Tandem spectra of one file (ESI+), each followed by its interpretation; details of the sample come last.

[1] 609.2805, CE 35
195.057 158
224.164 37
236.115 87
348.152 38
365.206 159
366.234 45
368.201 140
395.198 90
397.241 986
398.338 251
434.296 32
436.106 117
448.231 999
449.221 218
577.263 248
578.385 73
Best ion formula, uncertain: C33H41N2O9+. This scan alone may not settle the call. Elutes at 45 s.

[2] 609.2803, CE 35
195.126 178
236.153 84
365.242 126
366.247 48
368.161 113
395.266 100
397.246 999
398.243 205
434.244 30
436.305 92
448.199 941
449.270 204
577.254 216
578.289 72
Tentatively Reserpine, COC(=O)C1C2CC3c4[nH]c5cc(OC)ccc5c4CCN3CC2CC(OC(=O)c2cc(OC)c(OC)c(OC)c2)C1OC (C33H40N2O9, [M+H]+). (p = 0.62). Elutes at 47 s.
Peak assignments: 577.254 C32H37N2O8+; 449.270 C29H37O4+; 448.199 C23H30NO8+; 365.242 C20H33N2O4+
Chance of each structure for C33H40N2O9 [M+H]+: 62% Reserpine, COC(=O)C1C2CC3c4[nH]c5cc(OC)ccc5c4CCN3CC2CC(OC(=O)c2cc(OC)c(OC)c(OC)c2)C1OC; 11% Methoserpidine, COC(=O)C1C2CC3c4[nH]c5ccc(OC)cc5c4CCN3CC2CC(OC(=O)c2cc(OC)c(OC)c(OC)c2)C1OC; 27% not listed

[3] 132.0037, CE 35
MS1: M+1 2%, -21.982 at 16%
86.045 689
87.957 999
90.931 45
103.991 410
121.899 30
Reads as inorganic or metal-containing ion. This scan alone may not settle the call. (p = 0.78). Elutes at 45 s.

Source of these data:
Species named by the depositors: Cucurbita maxima
Mass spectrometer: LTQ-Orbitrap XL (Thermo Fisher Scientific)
Run details: organism: Cucurbita maxima; tissue: fruit; treatment: raw; isolate: KDRI2022_SE67_CM0001
Study: LC-MS analysis of boiled squash
